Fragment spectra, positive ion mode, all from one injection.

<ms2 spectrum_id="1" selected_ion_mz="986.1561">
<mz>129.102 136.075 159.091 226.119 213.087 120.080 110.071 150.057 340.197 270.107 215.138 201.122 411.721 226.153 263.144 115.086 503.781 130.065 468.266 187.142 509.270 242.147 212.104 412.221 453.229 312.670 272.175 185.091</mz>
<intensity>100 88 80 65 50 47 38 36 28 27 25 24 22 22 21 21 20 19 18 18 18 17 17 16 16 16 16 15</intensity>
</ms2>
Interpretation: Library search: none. No formula scored well. Small ions: 130.065 C9H8N+, 115.086 C5H11N2O+. Commonly read as 130.065 (indole methylene), though other structures fit. Retention 387 s.

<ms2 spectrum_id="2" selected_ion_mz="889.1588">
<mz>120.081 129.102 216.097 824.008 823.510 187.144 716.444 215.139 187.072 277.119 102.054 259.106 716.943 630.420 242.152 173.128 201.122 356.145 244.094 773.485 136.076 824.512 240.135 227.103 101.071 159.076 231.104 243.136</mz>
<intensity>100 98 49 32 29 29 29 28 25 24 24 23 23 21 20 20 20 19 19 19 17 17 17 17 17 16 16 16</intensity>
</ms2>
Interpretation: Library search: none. No formula scored well. Small ions: 102.054 C4H8NO2+, 101.071 C4H9N2O+. Retention 391 s.

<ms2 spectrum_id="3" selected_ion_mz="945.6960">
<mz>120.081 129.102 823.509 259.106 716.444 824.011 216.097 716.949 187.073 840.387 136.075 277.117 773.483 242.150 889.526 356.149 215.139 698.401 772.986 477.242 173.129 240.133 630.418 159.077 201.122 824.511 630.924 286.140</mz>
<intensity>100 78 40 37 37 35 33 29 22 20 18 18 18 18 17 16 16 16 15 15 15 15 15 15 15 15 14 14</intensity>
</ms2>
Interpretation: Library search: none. No formula scored well. Retention 390 s.

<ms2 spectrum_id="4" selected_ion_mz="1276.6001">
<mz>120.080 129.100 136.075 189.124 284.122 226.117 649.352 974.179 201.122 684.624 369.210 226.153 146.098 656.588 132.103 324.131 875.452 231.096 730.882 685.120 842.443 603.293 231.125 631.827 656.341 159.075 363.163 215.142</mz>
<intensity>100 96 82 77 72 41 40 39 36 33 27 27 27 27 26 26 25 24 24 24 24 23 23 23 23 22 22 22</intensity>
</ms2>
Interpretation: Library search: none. No formula scored well. Retention 393 s.

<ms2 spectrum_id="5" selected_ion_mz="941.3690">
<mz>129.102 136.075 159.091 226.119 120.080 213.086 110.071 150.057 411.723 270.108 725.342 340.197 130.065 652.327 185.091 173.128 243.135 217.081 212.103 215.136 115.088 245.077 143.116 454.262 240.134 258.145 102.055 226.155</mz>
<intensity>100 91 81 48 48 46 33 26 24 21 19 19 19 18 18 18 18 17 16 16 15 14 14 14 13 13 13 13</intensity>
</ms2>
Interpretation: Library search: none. No formula scored well. Small ions: 130.065 C9H8N+, 102.055 C4H8NO2+. Commonly read as 130.065 (indole methylene), though other structures fit. Retention 387 s.

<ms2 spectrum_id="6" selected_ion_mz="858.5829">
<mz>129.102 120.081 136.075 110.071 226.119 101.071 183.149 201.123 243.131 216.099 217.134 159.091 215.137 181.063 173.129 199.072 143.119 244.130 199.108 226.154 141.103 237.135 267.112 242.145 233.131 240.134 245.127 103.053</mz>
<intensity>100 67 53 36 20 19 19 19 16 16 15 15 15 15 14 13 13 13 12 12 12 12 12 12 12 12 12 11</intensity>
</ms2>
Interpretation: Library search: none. No formula scored well. Small ions: 143.119 C7H15N2O+, 141.103 C7H13N2O+, 101.071 C4H9N2O+. Retention 390 s.

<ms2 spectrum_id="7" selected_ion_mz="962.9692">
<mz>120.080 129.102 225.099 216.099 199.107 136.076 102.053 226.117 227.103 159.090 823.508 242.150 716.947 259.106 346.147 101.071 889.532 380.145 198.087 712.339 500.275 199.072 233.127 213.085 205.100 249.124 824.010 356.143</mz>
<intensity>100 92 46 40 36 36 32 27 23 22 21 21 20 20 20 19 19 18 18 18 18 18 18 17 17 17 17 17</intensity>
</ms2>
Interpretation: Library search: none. No formula scored well. Small ions: 102.053 C4H8NO2+, 101.071 C4H9N2O+. Retention 390 s.

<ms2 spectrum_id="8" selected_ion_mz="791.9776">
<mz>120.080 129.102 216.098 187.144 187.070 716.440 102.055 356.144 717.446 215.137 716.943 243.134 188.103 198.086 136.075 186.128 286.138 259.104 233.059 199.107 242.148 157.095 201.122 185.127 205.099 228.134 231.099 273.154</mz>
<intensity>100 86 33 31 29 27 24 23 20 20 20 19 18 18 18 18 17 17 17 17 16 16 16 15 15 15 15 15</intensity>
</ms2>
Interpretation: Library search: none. No formula scored well. Mass differences fit C2H5NO2 to 716.943. Small ions: 102.055 C4H8NO2+. Retention 393 s.

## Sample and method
Species: Homo sapiens
Mass spectrometer: maXis
Preparation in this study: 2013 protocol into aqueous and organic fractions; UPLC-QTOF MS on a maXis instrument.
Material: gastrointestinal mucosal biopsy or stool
Method: aqueous extract, maXis
Project: Human dataset
Keywords: Human, Gastrointestinal tract
